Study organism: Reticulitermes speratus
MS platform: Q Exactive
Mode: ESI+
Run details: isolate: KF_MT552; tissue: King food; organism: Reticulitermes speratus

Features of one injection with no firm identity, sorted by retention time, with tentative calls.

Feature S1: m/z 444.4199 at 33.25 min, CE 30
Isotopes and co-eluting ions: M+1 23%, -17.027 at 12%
strong (>30%): 81.071 [C6H9+] 95.086 [C7H11+] 89.061 109.102 [C8H13+] 135.117 [C10H15+] 203.128 133.086 121.102 [C9H13+] 107.086 [C8H11+] 149.133 [C11H17+]
ID: C30H54NO+; most likely C30H50O as [M+NH4]+. No structure assigned. Confidence 0.76.
Structure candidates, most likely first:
Friedelin, CC1C(=O)CCC2C1(C)CCC1C2(C)CCC2(C)C3CC(C)(C)CCC3(C)CCC12C as [M+NH4]+, p=8%
CC(C)=CCCC(C)(O)C1CCC2(C)C1CCC1C3(C)CCC(N)C(C)(C)C3CCC12C as [M+H]+, p=7%
other, p=85%

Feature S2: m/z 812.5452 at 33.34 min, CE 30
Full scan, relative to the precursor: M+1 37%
strong (>30%): 341.304 627.541 184.073 [C5H15NO4P+] 95.086 [C7H11+] 109.102 [C8H13+]
medium (5-30%): 67.055 [C5H7+] 744.992 145.101 [C11H13+] 57.071 [C4H9+] 511.790
ID: Tentative composition C44H79NO10P+. Likely class: Glycerophospholipids. Confidence 0.71.

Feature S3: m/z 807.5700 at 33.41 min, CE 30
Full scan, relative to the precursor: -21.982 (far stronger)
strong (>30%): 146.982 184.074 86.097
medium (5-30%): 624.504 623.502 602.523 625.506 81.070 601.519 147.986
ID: Probably PC O-36:4;O, C44H82NO8P, as [M+Na]+. What was isolated is the M+1 isotope of that ion. Confidence 0.76.

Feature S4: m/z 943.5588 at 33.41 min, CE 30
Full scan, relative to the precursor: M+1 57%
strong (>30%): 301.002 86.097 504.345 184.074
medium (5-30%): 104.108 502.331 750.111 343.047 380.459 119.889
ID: No formula scored well. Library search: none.

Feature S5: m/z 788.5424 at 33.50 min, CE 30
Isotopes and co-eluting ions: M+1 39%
strong (>30%): 184.074 [C5H15NO4P+] 185.078 186.078
medium (5-30%): 603.536 [C39H71O4+ (C3H8NO6P lost)] 95.086 [C7H11+] 81.070 [C6H9+] 109.102 [C8H13+] 86.097 [C5H12N+] 67.055 [C5H7+] 123.117 [C9H15+]
ID: Probably PS 36:2, C42H78NO10P, as [M+H]+. Confidence 0.83.

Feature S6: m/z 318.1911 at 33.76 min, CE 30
strong (>30%): 125.097 [C8H13O+ (C7H15NO5 lost)] 111.117 [C8H15+] 106.066 213.149 [C12H21O3+ (C3H7NO3 lost)]
medium (5-30%): 150.056 [C8H8NO2+ (C7H20O4 lost)] 107.086 [C8H11+] 132.045 115.076 [C6H11O2+] 113.060 [C6H9O2+] 225.103
ID: Tentative composition C15H28NO6+. Confidence 0.78. The spectrum may be mixed.

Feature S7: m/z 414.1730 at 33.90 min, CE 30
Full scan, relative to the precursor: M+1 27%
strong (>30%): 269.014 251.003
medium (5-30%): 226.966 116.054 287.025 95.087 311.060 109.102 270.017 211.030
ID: Probably not a sample metabolite as such: iron adduct ion, FeC16H38O6S+. This scan alone may not settle the call. Confidence 0.76.

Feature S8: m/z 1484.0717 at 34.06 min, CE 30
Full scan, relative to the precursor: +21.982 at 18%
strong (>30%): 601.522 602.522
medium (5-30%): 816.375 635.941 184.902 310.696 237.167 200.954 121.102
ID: Tentative composition C82H153N2O16P2+. This ion alone may not settle the call. Much of the strong signal is not assigned to this ion.

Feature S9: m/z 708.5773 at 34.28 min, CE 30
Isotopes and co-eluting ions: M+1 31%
strong (>30%): 234.222 [C16H28N+]
medium (5-30%): 235.225 276.303 352.963 178.967 352.220
weak (<5%): 54.942
ID: Probably HexCer 36:2;O2, C42H79NO8, as [M+H-H2O]+. Confidence 0.72.

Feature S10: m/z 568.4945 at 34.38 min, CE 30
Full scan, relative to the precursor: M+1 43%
strong (>30%): 311.258 [C19H35O3+] 297.241 83.086 [C6H11+] 135.117 [C10H15+]
medium (5-30%): 121.102 [C9H13+] 69.071 [C5H9+] 149.133 [C11H17+] 533.453 109.102 [C8H13+] 95.086 [C7H11+]
ID: Tentative composition C34H66NO5+.

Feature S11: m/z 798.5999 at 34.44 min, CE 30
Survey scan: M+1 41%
strong (>30%): 184.074 [C5H15NO4P+]
medium (5-30%): 86.097 [C5H12N+] 434.108 727.598 201.246
ID: Tentative composition C45H85NO8P+. Likely class: Glycerophospholipids. Confidence 0.82.

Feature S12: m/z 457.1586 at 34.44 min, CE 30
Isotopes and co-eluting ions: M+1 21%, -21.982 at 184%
strong (>30%): 457.158 [C21H26N2NaO8+ precursor]
medium (5-30%): 95.086 [C7H11+] 109.103 82.064 [C5H8N+]
ID: C21H26N2NaO8+; most likely C21H26N2O8 as [M+Na]+. No structure assigned. This ion alone may not settle the call. Confidence 0.79.

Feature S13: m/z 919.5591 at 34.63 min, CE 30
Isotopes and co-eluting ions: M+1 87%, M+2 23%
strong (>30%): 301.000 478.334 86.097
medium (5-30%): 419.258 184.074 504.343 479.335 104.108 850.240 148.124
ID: No formula scored well. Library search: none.

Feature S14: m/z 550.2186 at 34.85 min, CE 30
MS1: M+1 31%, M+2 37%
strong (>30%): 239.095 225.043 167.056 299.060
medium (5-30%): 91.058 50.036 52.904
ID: Reads as siloxane background ion. Confidence 0.95.

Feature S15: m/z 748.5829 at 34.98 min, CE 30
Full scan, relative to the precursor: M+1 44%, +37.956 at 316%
strong (>30%): 184.074 [C5H15NO4P+]
medium (5-30%): 185.077
weak (<5%): 420.436 207.213
ID: A weak lead: PC 33:0, C41H82NO8P, [M+H]+. This scan alone may not settle the call. Confidence 0.68.

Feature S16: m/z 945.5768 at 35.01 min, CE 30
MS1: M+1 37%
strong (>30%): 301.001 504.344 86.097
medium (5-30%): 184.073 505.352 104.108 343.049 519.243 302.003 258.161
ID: No formula scored well. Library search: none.

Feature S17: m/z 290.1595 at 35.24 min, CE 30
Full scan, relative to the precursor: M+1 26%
strong (>30%): 111.118 [C8H15+ (C5H9NO6 lost)] 112.121 69.071 [C5H9+] 169.086 [C9H13O3+ (C4H11NO3 lost)]
medium (5-30%): 113.124 70.074 101.061 [C5H9O2+ (C8H15NO4 lost)] 227.128 [C12H19O4+ (CH5NO2 lost)] 97.102 [C7H13+ (C6H11NO6 lost)] 111.045 [C6H7O2+ (C7H17NO4 lost)]
ID: Tentative composition C13H24NO6+. Confidence 0.64.

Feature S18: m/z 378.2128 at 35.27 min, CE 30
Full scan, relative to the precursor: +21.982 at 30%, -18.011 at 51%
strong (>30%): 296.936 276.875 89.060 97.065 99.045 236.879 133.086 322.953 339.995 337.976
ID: Tentative composition C17H32NO8+. This spectrum alone may not be enough to confirm it. Much of the strong signal is not assigned to this ion.

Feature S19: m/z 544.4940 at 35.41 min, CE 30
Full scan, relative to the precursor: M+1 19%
strong (>30%): 299.257 285.243 [C17H33O3+] 95.086 [C7H11+] 527.388 71.086 [C5H11+] 57.071 [C4H9+] 528.393 300.263
medium (5-30%): 509.459 [C32H61O4+ (H2O + NH3 lost)] 97.102 [C7H13+]
ID: The ion is C32H66NO5+. Confidence 1.00.

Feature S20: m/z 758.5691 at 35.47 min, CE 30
strong (>30%): 299.062 184.074 [C5H15NO4P+] 603.537 [C39H71O4+ (C3H10NO4P lost)] 91.058 359.030 604.537 239.096 [C15H13NO2+•] 167.056 95.086 [C7H11+] 265.254 [C18H33O+]
ID: C42H81NO8P+; most likely C42H80NO8P as [M+H]+. No structure assigned. Likely class: Glycerophospholipids. Confidence 0.74. The spectrum may be mixed.

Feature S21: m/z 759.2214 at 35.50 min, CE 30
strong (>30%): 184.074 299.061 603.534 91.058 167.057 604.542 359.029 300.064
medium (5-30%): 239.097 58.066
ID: No formula scored well. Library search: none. The spectrum may be mixed.

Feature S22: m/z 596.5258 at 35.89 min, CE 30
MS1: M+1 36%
strong (>30%): 299.259 [C18H35O3+] 337.275 [C21H37O3+] 95.086 [C7H11+] 109.102 [C8H13+]
medium (5-30%): 69.071 [C5H9+] 81.070 [C6H9+] 338.277 200.828 212.951 329.313
ID: C36H70NO5+; most likely C36H66O5 as [M+NH4]+. No structure assigned. Confidence 0.76.

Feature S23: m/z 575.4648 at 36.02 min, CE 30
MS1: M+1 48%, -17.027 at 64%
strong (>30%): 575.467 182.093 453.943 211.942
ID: Tentative composition C34H64NaO5+. This ion alone may not settle the call.

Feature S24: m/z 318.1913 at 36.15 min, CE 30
strong (>30%): 125.097 [C8H13O+ (C7H15NO5 lost)] 106.066 113.060 [C6H9O2+]
medium (5-30%): 111.118 [C8H15+] 213.149 [C12H21O3+ (C3H7NO3 lost)] 150.056 [C8H8NO2+ (C7H20O4 lost)] 225.103 69.071 [C5H9+] 99.044 [C5H7O2+] 97.065 [C6H9O+]
ID: Tentative composition C15H28NO6+. Confidence 0.78. The spectrum may be mixed.

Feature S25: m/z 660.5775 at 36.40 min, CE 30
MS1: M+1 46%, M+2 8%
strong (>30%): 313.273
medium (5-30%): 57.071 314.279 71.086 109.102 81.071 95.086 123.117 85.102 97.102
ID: C38H78NO7+; most likely C38H74O7 as [M+NH4]+. No structure assigned.

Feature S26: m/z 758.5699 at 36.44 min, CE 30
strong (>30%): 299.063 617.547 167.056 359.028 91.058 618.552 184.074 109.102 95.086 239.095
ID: Tentative composition C42H81NO8P+. The spectrum may be mixed.

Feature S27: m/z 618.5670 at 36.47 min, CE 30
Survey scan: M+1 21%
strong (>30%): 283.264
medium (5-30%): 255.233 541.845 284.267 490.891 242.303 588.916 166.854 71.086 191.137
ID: Formula candidates: C36H76NO6+ (43% of fragment height). Top candidate: [M+NH4]+ of C36H72O6. Under C36H76NO6+: assigned ions: 283.264 C18H35O2+, 255.233 C16H31O2+, 71.086 C5H11+. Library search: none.

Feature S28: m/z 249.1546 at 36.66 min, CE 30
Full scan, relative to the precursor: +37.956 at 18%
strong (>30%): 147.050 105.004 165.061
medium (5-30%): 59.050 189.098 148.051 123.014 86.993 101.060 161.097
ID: No formula scored well. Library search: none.

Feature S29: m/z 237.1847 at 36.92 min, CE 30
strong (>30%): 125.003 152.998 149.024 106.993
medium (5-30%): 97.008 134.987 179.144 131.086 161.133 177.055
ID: The ion is C15H25O2+. This scan alone may not settle the call. Much of the strong signal is not assigned to this ion. The spectrum may be mixed.

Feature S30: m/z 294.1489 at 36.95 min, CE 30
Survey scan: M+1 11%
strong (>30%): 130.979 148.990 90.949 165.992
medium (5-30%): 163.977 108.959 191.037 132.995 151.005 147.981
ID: Probably not a sample metabolite as such: iron adduct ion, FeC12H30O4+. Confidence 0.83.
